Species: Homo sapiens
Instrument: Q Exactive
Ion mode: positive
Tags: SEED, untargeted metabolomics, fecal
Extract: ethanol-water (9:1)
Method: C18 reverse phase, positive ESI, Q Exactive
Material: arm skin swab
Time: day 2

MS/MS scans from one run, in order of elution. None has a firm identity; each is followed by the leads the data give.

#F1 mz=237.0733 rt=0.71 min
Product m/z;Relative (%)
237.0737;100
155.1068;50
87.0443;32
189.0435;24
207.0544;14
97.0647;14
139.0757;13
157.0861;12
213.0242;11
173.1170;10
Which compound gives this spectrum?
Ion formula probably C10H14NaO5+. This scan alone may not settle the call.

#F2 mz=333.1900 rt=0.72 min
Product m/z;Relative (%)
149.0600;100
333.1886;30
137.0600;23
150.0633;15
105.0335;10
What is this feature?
Ranked ion formulas (unconfirmed): C16H29O7+ (82% of fragment height). If right, neutral C16H28O7, [M+H]+. If C16H29O7+: assigned ions: 149.0600 C9H9O2+, 137.0600 C8H9O2+, 105.0335 C7H5O+.

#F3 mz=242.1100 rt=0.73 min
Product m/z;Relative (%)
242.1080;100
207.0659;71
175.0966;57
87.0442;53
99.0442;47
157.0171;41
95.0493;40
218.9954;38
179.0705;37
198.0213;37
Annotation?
By mass alone: 87.0442 C4H7O2+.

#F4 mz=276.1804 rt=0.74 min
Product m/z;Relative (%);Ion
259.1158;100;
241.1071;56;
223.0968;39;
95.0493;35;C6H7O+
205.0862;32;
99.0442;32;C5H7O2+
109.0650;29;C7H9O+
83.0495;24;C5H7O+
97.0649;24;C6H9O+
172.0970;23;C8H14NO3+
What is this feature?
Ion formula probably C13H26NO5+. Another ion of the same compound would help confirm this. Estimated probability 0.89.

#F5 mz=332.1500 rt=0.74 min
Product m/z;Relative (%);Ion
149.0600;100;C9H9O2+
150.0633;11;
105.0335;9;C7H5O+
What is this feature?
Tentatively Diethylene glycol dibenzoate, O=C(OCCOCCOC(=O)c1ccccc1)c1ccccc1 (C18H18O5, [M+NH4]+). Likely class: Benzene and substituted derivatives. Estimated probability 0.70.
Ranked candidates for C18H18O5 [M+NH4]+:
70% Diethylene glycol dibenzoate, O=C(OCCOCCOC(=O)c1ccccc1)c1ccccc1
30% something else

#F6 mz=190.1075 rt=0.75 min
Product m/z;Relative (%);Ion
167.9774;100;
125.0599;97;C7H9O2+ (CH7NO2 lost)
139.9825;69;
97.0650;53;C6H9O+ (C2H7NO3 lost)
111.0444;49;C6H7O2+ (C2H9NO2 lost)
115.0390;44;C5H7O3+ (C3H9NO lost)
113.0599;43;C6H9O2+ (C2H7NO2 lost)
116.9663;39;
153.0547;38;
95.0493;37;C6H7O+ (C2H9NO3 lost)
Which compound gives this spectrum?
Likely formula C8H12O4 ([M+NH4]+, ion C8H16NO4+). Estimated probability 0.98.

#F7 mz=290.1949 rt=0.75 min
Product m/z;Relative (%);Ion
139.0393;100;C7H7O3+
127.0756;64;C7H11O2+
83.0495;57;C5H7O+
123.0445;46;C7H7O2+
81.0700;23;C6H9+
109.0648;22;C7H9O+
237.0757;13;
147.0441;12;C9H7O2+
165.0916;12;
183.1019;11;
What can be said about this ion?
Ion formula probably C14H28NO5+. This scan alone may not settle the call. Estimated probability 0.74.

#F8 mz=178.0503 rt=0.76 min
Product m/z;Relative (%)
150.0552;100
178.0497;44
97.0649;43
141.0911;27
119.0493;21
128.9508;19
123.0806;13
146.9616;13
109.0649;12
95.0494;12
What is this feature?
Likely formula C9H7NO3 ([M+H]+, ion C9H8NO3+).
